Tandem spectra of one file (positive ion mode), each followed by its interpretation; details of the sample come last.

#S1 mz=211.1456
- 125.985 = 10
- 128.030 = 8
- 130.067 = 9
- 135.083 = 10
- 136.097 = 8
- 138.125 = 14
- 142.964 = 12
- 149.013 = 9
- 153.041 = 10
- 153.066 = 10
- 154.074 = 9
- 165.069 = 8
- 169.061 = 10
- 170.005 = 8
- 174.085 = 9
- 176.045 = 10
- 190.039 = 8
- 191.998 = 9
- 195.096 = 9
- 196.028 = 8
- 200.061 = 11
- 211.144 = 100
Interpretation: Ion formula probably C11H19N2O2+. A better scan would help confirm this. Elutes at 3.6 min.

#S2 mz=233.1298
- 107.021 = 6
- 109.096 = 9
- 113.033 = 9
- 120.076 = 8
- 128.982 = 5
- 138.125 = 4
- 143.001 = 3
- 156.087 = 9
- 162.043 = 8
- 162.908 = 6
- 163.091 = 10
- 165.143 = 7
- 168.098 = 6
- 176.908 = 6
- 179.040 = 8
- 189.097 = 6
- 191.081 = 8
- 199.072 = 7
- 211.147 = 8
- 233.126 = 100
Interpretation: Ion formula probably C11H18N2NaO2+. Another ion of the same compound would help confirm this. Elutes at 3.1 min.

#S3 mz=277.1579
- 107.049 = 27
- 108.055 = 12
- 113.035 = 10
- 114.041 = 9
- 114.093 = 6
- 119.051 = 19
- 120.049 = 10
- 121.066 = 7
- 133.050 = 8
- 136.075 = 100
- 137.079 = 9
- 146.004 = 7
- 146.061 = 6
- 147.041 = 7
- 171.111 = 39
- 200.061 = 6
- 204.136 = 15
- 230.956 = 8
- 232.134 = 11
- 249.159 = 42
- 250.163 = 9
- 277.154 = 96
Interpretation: [M+H]+ of C15H20N2O3; a weak lead is Cyclo(Tyr-Leu), CC(C)CC1NC(=O)C(Cc2ccc(O)cc2)NC1=O or something close to it. Elutes at 3.1 min.
Structure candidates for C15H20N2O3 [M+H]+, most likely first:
Cyclo(Tyr-Leu), CC(C)CC1NC(=O)C(Cc2ccc(O)cc2)NC1=O: 55%
CCC(C)C1NC(=O)C(Cc2ccc(O)cc2)NC1=O: 16%
other: 29%
Fragment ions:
m/z 107.049 C7H7O+
m/z 113.035 C4H5N2O2+
m/z 114.093 C6H12NO+
m/z 119.051 C8H7O+
m/z 121.066 C8H9O+
m/z 136.075 C8H10NO+
m/z 146.061 C9H8NO+
m/z 171.111 C8H15N2O2+
m/z 204.136 C13H18NO+ (C2H3NO2 lost)
m/z 232.134 C14H18NO2+ (CH3NO lost)
m/z 249.159 C14H21N2O2+ (CO lost)
m/z 277.154 C15H21N2O3+ (precursor)

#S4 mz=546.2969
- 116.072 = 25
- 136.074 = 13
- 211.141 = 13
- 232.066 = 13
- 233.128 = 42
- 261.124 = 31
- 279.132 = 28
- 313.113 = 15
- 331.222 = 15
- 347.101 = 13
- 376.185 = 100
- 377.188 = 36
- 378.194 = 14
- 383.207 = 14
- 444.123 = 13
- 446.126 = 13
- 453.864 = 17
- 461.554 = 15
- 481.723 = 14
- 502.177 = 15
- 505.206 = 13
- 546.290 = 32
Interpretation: Ion C27H40N5O7+, likely [M+H]+ of C27H39N5O7; structure open. A better scan would help confirm this. Elutes at 3.4 min.
Fragment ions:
m/z 116.072 C5H10NO2+
m/z 211.141 C6H19N4O4+
m/z 232.066 C6H10N5O5+
m/z 233.128 C13H17N2O2+
m/z 313.113 C12H17N4O6+
m/z 331.222 C16H31N2O5+
m/z 347.101 C15H15N4O6+
m/z 546.290 C27H40N5O7+ (precursor)

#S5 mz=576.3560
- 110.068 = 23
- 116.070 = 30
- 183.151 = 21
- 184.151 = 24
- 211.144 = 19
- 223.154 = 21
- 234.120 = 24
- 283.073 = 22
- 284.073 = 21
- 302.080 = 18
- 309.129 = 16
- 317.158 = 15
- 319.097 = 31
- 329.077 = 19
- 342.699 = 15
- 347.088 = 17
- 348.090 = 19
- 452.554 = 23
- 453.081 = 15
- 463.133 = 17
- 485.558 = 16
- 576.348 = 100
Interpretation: Composition C28H46N7O6+; not identified further. A better scan would help confirm this. Elutes at 3.8 min.

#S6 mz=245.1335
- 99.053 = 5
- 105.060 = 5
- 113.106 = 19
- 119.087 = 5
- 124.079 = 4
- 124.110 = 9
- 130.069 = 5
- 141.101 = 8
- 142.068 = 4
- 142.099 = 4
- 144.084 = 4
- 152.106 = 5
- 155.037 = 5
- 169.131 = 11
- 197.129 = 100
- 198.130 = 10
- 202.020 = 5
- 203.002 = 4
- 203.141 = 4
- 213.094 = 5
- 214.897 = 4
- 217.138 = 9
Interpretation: Mass differences fit CH4S to 197.129. Small ions: 113.106 C6H13N2+. Ranked ion formulas (unconfirmed): C11H21N2O2S+ (81% of fragment height). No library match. Elutes at 4.2 min.

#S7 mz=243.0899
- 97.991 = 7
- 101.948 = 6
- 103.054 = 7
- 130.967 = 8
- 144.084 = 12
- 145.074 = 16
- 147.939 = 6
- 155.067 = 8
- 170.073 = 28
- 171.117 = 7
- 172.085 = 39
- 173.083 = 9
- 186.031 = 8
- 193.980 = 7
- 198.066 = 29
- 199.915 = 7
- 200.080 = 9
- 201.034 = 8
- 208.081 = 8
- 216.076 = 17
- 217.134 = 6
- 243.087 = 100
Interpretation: Tentatively lumichrome, Cc1cc2nc3[nH]c(=O)[nH]c(=O)c3nc2cc1C (C12H10N4O2, [M+H]+). Elutes at 4.3 min.
Structure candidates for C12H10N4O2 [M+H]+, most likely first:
lumichrome, Cc1cc2nc3[nH]c(=O)[nH]c(=O)c3nc2cc1C: 62%
other: 38%
Fragment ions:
m/z 103.054 C8H7+
m/z 145.074 C9H9N2+ (C3H2N2O2 lost)
m/z 172.085 C10H10N3+ (C2HNO2 lost)
m/z 173.083 C9H9N4+ (C3H2O2 lost)
m/z 198.066 C11H8N3O+ (CH3NO lost)
m/z 200.080 C11H10N3O+ (HNCO lost)
m/z 216.076 C11H10N3O2+ (HCN lost)
m/z 243.087 C12H11N4O2+ (precursor)

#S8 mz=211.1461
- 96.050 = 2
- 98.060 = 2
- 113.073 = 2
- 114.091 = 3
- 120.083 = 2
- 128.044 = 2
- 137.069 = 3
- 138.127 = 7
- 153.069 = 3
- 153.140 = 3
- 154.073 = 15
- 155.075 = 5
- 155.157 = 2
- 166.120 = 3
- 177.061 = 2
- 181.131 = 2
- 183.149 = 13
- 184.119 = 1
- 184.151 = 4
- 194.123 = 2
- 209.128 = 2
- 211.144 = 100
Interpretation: [M+H]+ of C11H18N2O2; a weak lead is Cyclo(proline-leucine), CC(C)CC1NC(=O)C2CCCN2C1=O or something close to it. Class: Carboxylic acids and derivatives. Elutes at 3.1 min.
Structure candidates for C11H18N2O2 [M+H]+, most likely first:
Cyclo(proline-leucine), CC(C)CC1NC(=O)C2CCCN2C1=O: 56%
other: 44%
Fragment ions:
m/z 98.060 C5H8NO+
m/z 114.091 C6H12NO+ (C5H7NO lost)
m/z 137.069 C7H9N2O+ (C4H10O lost)
m/z 138.127 C9H16N+ (C2H3NO2 lost)
m/z 153.140 C9H17N2+ (C2H2O2 lost)
m/z 183.149 C10H19N2O+ (CO lost)
m/z 211.144 C11H19N2O2+ (precursor)

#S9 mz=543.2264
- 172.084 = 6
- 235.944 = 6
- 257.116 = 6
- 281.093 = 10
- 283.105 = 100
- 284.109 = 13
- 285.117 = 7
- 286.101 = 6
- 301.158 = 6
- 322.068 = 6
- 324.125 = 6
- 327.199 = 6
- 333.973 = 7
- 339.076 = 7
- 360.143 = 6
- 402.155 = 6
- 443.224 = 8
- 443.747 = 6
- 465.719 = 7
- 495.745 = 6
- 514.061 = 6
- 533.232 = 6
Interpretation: Ion formula probably C28H32N4NaO6+. A better scan would help confirm this. Elutes at 3.1 min.
Fragment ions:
m/z 172.084 C8H11N3Na+
m/z 339.076 C19H12N2NaO3+

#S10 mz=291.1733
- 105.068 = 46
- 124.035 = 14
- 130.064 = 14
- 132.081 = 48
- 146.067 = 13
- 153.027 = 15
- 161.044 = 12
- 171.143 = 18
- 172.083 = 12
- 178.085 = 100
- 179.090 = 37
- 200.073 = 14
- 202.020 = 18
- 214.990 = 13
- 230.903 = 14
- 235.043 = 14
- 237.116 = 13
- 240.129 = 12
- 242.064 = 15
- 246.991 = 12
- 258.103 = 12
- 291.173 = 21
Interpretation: Ranked ion formulas (unconfirmed): C16H23N2O3+ (43% of fragment height). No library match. Elutes at 4.3 min.

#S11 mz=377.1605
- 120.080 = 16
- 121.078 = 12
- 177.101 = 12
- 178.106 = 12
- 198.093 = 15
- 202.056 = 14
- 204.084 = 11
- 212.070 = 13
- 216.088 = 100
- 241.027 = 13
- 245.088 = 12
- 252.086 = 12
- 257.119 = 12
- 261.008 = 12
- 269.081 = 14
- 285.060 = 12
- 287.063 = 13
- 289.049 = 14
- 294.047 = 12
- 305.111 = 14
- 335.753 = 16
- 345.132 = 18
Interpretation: Ion formula probably C16H21N6O5+. A better scan would help confirm this. Elutes at 3.5 min.
Structure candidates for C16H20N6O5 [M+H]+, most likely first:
COC(=O)NC(CCc1c(C)nc2n(C)c3nc[nH]c3c(=O)n12)C(=O)OC: 28%
other: 72%
Fragment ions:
m/z 120.080 C8H10N+
m/z 177.101 C10H13N2O+
m/z 198.093 C13H12NO+
m/z 202.056 C5H8N5O4+
m/z 212.070 C13H10NO2+
m/z 245.088 C8H13N4O5+
m/z 285.060 C13H9N4O4+ (C3H12N2O lost)
m/z 287.063 C14H11N2O5+ (C2H10N4 lost)
m/z 345.132 C15H17N6O4+ (CH4O lost)

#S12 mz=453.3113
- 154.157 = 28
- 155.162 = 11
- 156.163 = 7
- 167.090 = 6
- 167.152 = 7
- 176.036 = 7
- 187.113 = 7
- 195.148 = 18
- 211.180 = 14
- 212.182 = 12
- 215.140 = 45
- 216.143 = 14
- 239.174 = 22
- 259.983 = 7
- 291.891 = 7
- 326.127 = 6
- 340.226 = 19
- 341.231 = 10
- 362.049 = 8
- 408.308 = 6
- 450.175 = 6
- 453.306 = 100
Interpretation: Small ions: 154.157 C10H20N+. No confident formula. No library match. Elutes at 4.3 min.

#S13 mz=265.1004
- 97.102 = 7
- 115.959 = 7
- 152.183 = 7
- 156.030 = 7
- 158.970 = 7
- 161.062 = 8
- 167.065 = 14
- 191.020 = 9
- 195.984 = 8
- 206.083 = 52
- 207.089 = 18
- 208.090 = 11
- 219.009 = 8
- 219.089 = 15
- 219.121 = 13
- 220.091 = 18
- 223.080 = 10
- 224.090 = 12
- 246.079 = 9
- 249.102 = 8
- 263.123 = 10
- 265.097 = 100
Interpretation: Ion formula probably C16H13N2O2+. Elutes at 4.2 min.

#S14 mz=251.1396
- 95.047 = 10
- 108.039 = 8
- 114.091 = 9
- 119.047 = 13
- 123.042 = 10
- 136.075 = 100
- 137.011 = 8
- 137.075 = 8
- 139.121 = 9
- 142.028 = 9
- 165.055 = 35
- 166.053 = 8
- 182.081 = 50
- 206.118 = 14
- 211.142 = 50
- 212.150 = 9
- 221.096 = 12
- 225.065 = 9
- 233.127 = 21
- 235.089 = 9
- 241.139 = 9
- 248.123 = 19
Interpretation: Ion formula probably C13H19N2O3+. Class: Carboxylic acids and derivatives. Elutes at 3.3 min.
Structure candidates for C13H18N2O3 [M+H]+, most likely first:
N-[1-amino-3-(4-hydroxyphenyl)-1-oxopropan-2-yl]butanamide, CCCC(=O)NC(Cc1ccc(O)cc1)C(N)=O: 17%
other: 83%
Fragment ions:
m/z 114.091 C6H12NO+
m/z 119.047 C8H7O+
m/z 123.042 C7H7O2+
m/z 136.075 C8H10NO+
m/z 165.055 C9H9O3+ (C4H10N2 lost)
m/z 182.081 C9H12NO3+ (C4H7N lost)
m/z 206.118 C12H16NO2+ (CH3NO lost)
m/z 233.127 C13H17N2O2+ (H2O lost)

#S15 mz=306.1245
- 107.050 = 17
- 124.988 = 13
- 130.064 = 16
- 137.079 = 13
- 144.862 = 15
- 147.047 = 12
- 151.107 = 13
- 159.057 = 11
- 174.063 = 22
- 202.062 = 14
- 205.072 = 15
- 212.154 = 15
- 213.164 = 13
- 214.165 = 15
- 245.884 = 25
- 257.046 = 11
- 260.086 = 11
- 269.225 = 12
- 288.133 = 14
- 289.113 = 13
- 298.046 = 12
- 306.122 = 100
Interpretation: Composition C16H17N3NaO2+; not identified further. Another ion of the same compound would help confirm this. Elutes at 4.0 min.

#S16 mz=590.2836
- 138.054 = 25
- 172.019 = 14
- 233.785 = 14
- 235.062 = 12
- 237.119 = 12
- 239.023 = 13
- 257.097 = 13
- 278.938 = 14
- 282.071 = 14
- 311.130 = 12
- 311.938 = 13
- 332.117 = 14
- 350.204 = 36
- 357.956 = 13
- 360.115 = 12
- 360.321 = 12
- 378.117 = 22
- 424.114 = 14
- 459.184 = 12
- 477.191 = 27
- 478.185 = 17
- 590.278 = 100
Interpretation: Ion formula probably C26H41N5NaO9+. Another ion of the same compound would help confirm this. Elutes at 4.1 min.

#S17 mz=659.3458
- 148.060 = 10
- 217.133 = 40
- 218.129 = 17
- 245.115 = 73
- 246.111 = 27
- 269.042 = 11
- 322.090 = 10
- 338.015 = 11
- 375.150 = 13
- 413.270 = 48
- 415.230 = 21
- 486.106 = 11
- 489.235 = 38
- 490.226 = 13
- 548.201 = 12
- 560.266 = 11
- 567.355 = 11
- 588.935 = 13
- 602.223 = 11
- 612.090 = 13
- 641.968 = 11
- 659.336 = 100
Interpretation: [M+H]+ of C32H46N6O9; a weak lead is CC(NC(=O)C(N)C(C)C)C(=O)N1CCCC1C(=O)NC(Cc1ccccc1)C(=O)N1CCCC1C(=O)NC(CCC(=O)O)C(=O)O or something close to it. A better scan would help confirm this. Elutes at 3.8 min.
Structure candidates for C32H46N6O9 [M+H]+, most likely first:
CC(NC(=O)C(N)C(C)C)C(=O)N1CCCC1C(=O)NC(Cc1ccccc1)C(=O)N1CCCC1C(=O)NC(CCC(=O)O)C(=O)O: 59%
other: 41%
Fragment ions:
m/z 217.133 C13H17N2O+
m/z 218.129 C12H16N3O+
m/z 246.111 C14H16NO3+
m/z 560.266 C27H38N5O8+ (C5H9NO lost)
m/z 659.336 C32H47N6O9+ (precursor)

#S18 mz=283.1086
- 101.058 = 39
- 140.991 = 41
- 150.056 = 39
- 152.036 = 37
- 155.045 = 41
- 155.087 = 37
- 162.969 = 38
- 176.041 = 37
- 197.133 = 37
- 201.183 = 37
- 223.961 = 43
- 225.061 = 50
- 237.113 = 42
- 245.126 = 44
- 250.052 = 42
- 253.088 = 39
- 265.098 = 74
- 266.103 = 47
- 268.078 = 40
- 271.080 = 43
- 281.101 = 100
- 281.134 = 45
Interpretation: Ion formula probably C16H15N2O3+. A better scan would help confirm this. Elutes at 3.1 min.

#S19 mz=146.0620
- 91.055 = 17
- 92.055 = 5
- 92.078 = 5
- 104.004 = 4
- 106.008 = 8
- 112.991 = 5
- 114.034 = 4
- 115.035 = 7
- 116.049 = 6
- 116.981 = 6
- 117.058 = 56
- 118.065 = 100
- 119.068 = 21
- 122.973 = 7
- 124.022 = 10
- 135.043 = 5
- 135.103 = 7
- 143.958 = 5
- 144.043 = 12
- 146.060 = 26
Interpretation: Composition C9H8NO+; not identified further. A better scan would help confirm this. Elutes at 3.9 min.
Fragment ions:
m/z 91.055 C7H7+ (C2HNO lost)
m/z 116.049 C8H6N+ (CH2O lost)
m/z 118.065 C8H8N+ (CO lost)
m/z 146.060 C9H8NO+ (precursor)

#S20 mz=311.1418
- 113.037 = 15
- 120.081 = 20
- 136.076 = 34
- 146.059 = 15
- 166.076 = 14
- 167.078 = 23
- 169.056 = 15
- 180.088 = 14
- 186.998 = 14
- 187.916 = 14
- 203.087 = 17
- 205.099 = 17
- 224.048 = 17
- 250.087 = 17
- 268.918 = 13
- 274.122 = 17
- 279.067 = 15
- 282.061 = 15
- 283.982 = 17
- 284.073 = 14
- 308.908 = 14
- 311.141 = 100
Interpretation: Ion formula probably C18H19N2O3+. A better scan would help confirm this. Elutes at 3.9 min.

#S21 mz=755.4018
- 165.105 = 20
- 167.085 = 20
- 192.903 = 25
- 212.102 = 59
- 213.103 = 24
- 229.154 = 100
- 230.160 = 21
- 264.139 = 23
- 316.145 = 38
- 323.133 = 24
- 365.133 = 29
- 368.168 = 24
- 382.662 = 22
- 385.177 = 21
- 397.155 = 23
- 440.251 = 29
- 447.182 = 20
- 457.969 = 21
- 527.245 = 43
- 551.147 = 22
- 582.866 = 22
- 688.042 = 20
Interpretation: No confident formula. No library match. Elutes at 4.0 min.

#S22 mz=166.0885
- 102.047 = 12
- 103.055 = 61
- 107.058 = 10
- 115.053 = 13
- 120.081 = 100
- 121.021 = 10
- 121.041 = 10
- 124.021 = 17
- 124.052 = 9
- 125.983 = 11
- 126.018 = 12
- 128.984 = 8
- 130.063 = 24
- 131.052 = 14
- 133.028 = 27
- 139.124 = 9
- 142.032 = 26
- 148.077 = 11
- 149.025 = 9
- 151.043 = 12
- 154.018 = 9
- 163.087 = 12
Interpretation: Ion C9H12NO2+, likely [M+H]+ of C9H11NO2; structure open. Elutes at 3.0 min.
Structure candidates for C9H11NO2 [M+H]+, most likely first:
Phenylalanine, NC(Cc1ccccc1)C(=O)O: 9%
Atrolactamide, CC(O)(C(N)=O)c1ccccc1: 4%
other: 87%
Fragment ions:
m/z 103.055 C8H7+ (CH5NO2 lost)
m/z 120.081 C8H10N+ (CH2O2 lost)
m/z 148.077 C9H10NO+ (H2O lost)

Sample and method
Sample origin: Streptococcus vestibularis
Acquired on: maXis
Run details: material: biofilm extract
Data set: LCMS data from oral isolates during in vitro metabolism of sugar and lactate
